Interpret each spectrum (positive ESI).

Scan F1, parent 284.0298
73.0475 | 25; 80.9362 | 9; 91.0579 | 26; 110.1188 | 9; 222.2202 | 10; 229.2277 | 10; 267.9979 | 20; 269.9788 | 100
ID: Reads as inorganic or metal-containing ion. A better scan would help confirm this. Estimated probability 0.78. Elutes at 939 s.

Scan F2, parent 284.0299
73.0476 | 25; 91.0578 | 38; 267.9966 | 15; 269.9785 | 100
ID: Reads as inorganic or metal-containing ion. A better scan would help confirm this. Estimated probability 0.78. Elutes at 928 s.

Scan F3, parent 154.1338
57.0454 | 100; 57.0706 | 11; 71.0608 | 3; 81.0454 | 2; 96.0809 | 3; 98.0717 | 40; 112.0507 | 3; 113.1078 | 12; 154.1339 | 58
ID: Likely formula C8H15N3 ([M+H]+, ion C8H16N3+). Estimated probability 0.90. Elutes at 922 s.
Peak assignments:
  m/z 154.1339 C8H16N3+ precursor
  m/z 113.1078 C6H13N2+
  m/z 98.0717 C4H8N3+
  m/z 57.0706 C4H9+
  m/z 57.0454 C2H5N2+

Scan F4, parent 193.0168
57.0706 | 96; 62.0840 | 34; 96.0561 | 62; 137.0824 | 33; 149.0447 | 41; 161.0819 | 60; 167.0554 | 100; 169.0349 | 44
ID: Reads as siloxane background ion. A better scan would help confirm this. Estimated probability 0.93. Elutes at 929 s.

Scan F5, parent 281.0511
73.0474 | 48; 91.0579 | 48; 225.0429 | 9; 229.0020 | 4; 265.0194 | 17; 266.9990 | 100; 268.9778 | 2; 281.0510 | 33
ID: Reads as siloxane background ion. Estimated probability 0.95. Elutes at 935 s.

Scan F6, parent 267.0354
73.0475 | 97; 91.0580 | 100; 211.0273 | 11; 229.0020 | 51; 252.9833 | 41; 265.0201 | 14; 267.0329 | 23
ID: Likely iron adduct ion: FeC8H19O4S+. A better scan would help confirm this. Estimated probability 0.83. Elutes at 931 s.

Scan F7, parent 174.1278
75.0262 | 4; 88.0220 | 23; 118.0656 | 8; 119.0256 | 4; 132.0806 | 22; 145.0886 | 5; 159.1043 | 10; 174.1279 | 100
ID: [M+H]+ of C12H15N; best candidate, uncertain: 2,2,4-Trimethyl-1,2-dihydroquinoline, CC1=CC(C)(C)Nc2ccccc21. Estimated probability 0.69. Elutes at 937 s.
Peak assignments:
  m/z 174.1279 C12H16N+ precursor
  m/z 159.1043 C11H13N+•
  m/z 145.0886 C10H11N+•
  m/z 132.0806 C9H10N+
  m/z 118.0656 C8H8N+
Candidates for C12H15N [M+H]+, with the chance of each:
  0.69 2,2,4-Trimethyl-1,2-dihydroquinoline, CC1=CC(C)(C)Nc2ccccc21
  0.31 not listed

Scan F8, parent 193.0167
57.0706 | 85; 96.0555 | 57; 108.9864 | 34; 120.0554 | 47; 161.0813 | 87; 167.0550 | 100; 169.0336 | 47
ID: Reads as siloxane background ion. A better scan would help confirm this. Estimated probability 0.93. Elutes at 924 s.

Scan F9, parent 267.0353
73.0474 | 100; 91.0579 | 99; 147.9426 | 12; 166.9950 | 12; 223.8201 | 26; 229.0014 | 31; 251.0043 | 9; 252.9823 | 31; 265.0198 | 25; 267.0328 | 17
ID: Likely iron adduct ion: FeC8H19O4S+. A better scan would help confirm this. Estimated probability 0.83. Elutes at 937 s.

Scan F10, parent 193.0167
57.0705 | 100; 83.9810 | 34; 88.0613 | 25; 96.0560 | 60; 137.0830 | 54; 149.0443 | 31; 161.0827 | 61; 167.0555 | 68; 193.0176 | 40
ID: Reads as siloxane background ion. A better scan would help confirm this. Estimated probability 0.93. Elutes at 935 s.

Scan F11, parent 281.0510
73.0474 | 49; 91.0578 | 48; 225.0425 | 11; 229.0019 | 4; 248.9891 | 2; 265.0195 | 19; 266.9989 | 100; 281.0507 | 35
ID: Reads as siloxane background ion. Estimated probability 0.95. Elutes at 924 s.

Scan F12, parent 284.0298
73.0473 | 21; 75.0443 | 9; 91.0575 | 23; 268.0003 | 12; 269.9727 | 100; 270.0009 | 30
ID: Reads as inorganic or metal-containing ion. A better scan would help confirm this. Estimated probability 0.78. Elutes at 922 s.

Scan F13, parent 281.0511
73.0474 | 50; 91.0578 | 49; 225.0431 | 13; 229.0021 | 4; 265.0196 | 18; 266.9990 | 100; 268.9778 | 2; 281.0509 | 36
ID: Reads as siloxane background ion. Estimated probability 0.95. Elutes at 930 s.

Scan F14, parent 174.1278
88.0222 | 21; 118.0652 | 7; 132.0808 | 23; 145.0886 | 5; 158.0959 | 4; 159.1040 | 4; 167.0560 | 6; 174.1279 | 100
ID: Likely 2,2,4-Trimethyl-1,2-dihydroquinoline, CC1=CC(C)(C)Nc2ccccc21 (C12H15N, [M+H]+). Estimated probability 0.71. Elutes at 931 s.
Peak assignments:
  m/z 174.1279 C12H16N+ precursor
  m/z 159.1040 C11H13N+•
  m/z 158.0959 C11H12N+
  m/z 145.0886 C10H11N+•
  m/z 132.0808 C9H10N+
  m/z 118.0652 C8H8N+
Candidates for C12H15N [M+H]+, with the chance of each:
  0.71 2,2,4-Trimethyl-1,2-dihydroquinoline, CC1=CC(C)(C)Nc2ccccc21
  0.29 not listed

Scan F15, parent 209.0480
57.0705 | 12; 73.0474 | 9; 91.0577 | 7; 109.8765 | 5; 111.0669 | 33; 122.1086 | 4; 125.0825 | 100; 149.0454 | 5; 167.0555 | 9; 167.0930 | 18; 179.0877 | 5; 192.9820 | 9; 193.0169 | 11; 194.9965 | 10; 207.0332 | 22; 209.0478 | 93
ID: Fragments with one fitting formula: 111.0669 C4H7N4+, 57.0705 C4H9+. Elutes at 931 s.

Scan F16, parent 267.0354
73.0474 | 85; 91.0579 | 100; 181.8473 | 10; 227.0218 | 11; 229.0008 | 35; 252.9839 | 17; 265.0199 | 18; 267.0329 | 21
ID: Likely iron adduct ion: FeC8H19O4S+. A better scan would help confirm this. Estimated probability 0.83. Elutes at 926 s.

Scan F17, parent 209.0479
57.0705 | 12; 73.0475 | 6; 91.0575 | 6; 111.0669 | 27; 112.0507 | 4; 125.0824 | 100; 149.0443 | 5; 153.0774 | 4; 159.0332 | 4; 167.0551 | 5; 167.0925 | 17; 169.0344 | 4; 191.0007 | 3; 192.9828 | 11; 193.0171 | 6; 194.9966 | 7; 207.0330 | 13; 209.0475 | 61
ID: Fragments with one fitting formula: 111.0669 C4H7N4+, 57.0705 C4H9+. Elutes at 936 s.

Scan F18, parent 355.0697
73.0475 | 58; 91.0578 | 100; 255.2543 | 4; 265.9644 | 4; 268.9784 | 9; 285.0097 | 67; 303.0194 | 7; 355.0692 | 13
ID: Reads as siloxane background ion. Estimated probability 0.95. Elutes at 923 s.

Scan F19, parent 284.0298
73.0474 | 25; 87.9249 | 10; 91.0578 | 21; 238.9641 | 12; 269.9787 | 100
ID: Reads as inorganic or metal-containing ion. A better scan would help confirm this. Estimated probability 0.78. Elutes at 933 s.

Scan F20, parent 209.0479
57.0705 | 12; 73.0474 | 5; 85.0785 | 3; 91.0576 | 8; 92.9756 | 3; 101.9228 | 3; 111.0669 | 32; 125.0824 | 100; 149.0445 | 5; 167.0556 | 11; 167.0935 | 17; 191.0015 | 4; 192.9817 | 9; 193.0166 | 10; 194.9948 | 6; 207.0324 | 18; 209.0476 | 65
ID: Fragments with one fitting formula: 111.0669 C4H7N4+. Elutes at 925 s.

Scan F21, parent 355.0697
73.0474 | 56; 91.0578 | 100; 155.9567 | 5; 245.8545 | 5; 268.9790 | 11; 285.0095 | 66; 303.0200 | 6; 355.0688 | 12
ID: Reads as siloxane background ion. Estimated probability 0.95. Elutes at 939 s.

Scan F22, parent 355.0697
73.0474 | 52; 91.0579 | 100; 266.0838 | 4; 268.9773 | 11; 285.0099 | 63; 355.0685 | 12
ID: Reads as siloxane background ion. Estimated probability 0.95. Elutes at 934 s.

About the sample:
Source given for the study: environmental samples
Instrument: Q Exactive
This injection: method: LC-MS/MS positive mode, Q Exactive; setting: shipboard incubation experiment; material: seawater dissolved organic matter (PPL extract)
Dataset: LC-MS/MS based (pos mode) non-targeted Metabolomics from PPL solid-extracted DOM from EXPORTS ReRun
